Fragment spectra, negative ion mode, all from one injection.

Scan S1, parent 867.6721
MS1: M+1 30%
59.013 2
89.025 5 C3H5O3-
693.966 6
770.569 2
785.641 3
806.652 5
807.654 100 C52H87O6- (loss of C2H4O2)
808.657 11
-> Best ion formula, uncertain: C54H91O8-. Eluted at 11.6 min. Collision energy 20.

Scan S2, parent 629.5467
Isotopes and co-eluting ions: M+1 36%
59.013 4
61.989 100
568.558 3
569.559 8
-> Formula candidates: C36H73N2O6- (66% of fragment height). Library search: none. Eluted at 11.6 min. Collision energy 20.

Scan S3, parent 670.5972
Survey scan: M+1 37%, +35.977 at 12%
59.013 3
61.988 3
172.998 3
255.230 3
311.296 4
354.334 2
376.092 4
515.339 4
545.751 4
610.578 100 C38H76NO4- (loss of C2H4O2)
611.360 6
611.582 21
-> Probably Cer 38:0;O3, C38H77NO4, as [M+CH3COO]-. (p = 0.74). Eluted at 11.7 min. Collision energy 20.

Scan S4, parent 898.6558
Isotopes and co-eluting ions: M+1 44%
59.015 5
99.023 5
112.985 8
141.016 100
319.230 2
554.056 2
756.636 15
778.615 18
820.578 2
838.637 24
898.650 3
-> Best ion formula, uncertain: C50H93NO10P-. Some main peaks are unassigned, so the spectrum may be mixed. Eluted at 11.7 min. Collision energy 20.

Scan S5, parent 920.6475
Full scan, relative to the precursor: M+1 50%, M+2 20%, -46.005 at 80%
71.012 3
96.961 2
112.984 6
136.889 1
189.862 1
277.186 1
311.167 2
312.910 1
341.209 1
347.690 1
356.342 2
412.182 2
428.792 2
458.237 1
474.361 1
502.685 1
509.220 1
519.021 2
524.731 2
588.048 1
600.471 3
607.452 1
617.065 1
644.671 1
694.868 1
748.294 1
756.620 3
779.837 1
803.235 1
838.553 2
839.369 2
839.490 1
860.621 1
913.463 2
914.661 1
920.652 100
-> Precursor loses C2H4O2 to 860.621. Formula: undetermined. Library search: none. Eluted at 11.7 min. Collision energy 20.

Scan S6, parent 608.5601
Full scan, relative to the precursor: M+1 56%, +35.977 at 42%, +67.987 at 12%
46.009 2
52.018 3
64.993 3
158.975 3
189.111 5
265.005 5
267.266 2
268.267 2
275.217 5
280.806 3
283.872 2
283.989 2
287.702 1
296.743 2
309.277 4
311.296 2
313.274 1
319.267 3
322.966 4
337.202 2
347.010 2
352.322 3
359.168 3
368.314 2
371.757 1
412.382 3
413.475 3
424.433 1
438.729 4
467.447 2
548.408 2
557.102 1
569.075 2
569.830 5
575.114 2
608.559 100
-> Best ion formula, uncertain: C38H74NO4-. Another ion of the same compound would help confirm this. Eluted at 11.8 min. Collision energy 20.

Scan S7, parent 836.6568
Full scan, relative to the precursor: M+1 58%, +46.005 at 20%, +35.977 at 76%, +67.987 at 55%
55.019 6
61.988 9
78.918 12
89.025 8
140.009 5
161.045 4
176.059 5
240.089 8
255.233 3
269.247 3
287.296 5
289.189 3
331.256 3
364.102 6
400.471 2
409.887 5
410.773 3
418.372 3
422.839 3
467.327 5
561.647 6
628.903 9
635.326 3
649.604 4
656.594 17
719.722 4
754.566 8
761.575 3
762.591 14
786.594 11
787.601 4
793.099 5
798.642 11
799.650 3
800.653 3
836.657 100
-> Precursor loses C6H12O6 to 656.594. Formula: undetermined. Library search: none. Eluted at 11.8 min. Collision energy 20.

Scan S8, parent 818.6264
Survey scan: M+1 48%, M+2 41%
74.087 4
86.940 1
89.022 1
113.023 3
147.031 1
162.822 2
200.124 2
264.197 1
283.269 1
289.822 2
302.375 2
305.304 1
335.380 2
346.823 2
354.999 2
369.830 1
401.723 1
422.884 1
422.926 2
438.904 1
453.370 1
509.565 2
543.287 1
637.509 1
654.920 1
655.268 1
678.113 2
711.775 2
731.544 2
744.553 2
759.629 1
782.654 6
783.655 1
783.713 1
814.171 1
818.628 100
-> Precursor loses HCl to 782.654. Formula: undetermined. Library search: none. Eluted at 11.9 min. Collision energy 20.

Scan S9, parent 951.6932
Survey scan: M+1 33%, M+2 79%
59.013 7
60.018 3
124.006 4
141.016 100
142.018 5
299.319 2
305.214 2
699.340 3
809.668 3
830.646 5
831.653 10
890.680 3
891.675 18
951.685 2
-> Precursor loses C2H4O2 to 891.675. Formula: undetermined. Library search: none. Eluted at 12.0 min. Collision energy 20.

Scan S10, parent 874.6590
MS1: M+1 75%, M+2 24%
59.013 6 C2H3O2-
61.989 26
72.992 4
255.231 6 C16H31O2-
281.246 3
309.278 9 C20H37O2-
582.392 2
634.600 3
800.617 100
801.620 12
814.667 15
874.653 47 C48H93NO10P- precursor
-> Best ion formula, uncertain: C48H93NO10P-. Class: Glycerophospholipids. (p = 0.81). Eluted at 12.0 min. Collision energy 20.

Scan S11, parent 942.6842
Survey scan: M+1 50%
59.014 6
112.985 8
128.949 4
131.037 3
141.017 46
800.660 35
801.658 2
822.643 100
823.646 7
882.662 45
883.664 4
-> Precursor loses C2H4O2 to 882.662. Formula: undetermined. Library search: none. Eluted at 12.0 min. Collision energy 20.

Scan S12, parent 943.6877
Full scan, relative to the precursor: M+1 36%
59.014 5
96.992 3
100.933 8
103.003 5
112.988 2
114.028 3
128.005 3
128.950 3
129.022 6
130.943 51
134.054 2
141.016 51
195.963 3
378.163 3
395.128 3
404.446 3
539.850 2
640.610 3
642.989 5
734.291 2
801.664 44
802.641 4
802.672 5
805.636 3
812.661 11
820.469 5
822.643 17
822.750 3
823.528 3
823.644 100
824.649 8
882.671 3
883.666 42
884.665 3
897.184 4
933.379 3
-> Precursor loses C2H4O2 to 883.666. Formula: undetermined. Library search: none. Eluted at 12.0 min. Collision energy 20.

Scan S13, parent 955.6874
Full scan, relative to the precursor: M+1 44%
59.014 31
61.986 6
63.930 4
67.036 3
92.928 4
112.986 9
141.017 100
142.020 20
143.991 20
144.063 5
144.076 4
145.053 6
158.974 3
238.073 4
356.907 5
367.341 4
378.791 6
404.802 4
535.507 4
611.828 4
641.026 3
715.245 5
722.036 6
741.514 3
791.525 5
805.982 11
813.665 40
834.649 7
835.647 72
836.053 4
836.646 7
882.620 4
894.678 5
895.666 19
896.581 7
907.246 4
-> Precursor loses C2H4O2 to 895.666. Formula: undetermined. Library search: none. Eluted at 12.0 min. Collision energy 20.

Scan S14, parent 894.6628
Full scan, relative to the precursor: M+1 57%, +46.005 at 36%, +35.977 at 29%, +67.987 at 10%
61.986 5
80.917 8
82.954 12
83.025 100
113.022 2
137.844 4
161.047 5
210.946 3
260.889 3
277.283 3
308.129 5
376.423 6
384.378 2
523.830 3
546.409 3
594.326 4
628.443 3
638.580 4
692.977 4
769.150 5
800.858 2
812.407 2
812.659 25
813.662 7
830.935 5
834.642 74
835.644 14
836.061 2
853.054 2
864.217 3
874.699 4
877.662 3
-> Precursor loses C2H4O2 to 834.642. Formula: undetermined. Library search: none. Eluted at 12.0 min. Collision energy 20.

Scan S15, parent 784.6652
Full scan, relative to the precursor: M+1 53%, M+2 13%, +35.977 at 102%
59.013 4 C2H3O2-
61.987 3
71.012 2 C3H3O2-
89.025 7 C3H5O3-
101.024 6 C4H5O3-
103.000 2
112.986 1
113.023 3 C5H5O3-
118.924 3
119.087 1 C9H11-
132.999 1
161.045 2 C6H9O5-
255.234 3 C16H31O2-
256.236 2
279.190 2
283.129 1
303.031 1
304.236 1
311.292 1 C20H39O2-
325.307 1
339.329 1 C22H43O2-
362.356 1
379.346 1
404.389 1 C27H50NO-
445.242 1
454.822 2
462.338 2 C24H48NO7-
465.918 1
583.372 1
622.611 2 C40H80NO3- (loss of C6H10O5)
626.423 1
653.096 1
719.275 1
725.444 2
782.944 2
784.666 100 C46H90NO8- precursor
-> Best ion formula, uncertain: C46H90NO8-. (p = 0.57). Eluted at 12.0 min. Collision energy 20.

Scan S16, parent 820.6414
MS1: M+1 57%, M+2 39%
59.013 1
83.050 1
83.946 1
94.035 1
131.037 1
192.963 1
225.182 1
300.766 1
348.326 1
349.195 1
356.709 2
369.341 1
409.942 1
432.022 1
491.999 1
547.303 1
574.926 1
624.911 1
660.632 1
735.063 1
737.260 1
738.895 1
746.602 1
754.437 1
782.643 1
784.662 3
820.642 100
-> Precursor loses HCl to 784.662. Formula: undetermined. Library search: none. Eluted at 12.0 min. Collision energy 20.

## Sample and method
Source given for the study: Mesocricetus auratus
Acquired on: Agilent 6545 QTOF
Study design: Untargeted lipidomics of Syrian hamster brain across hibernation stages: torpor, arousal and euthermic control. The study uses iterative MS/MS to annotate brain lipids and re-identify a methylated lysophosphatidic acid that increases in torpor.
This injection: material: Brain; chromatography: Reversed phase; Agilent InfinityLab Poroshell 120 EC-C18 (100 x 3mm,2.7um)
Title: Advanced Lipidomics Using UHPLC-ESI-QTOF-MS/MS Reveals Novel Lipids in Hibernating Syrian Hamsters
Repository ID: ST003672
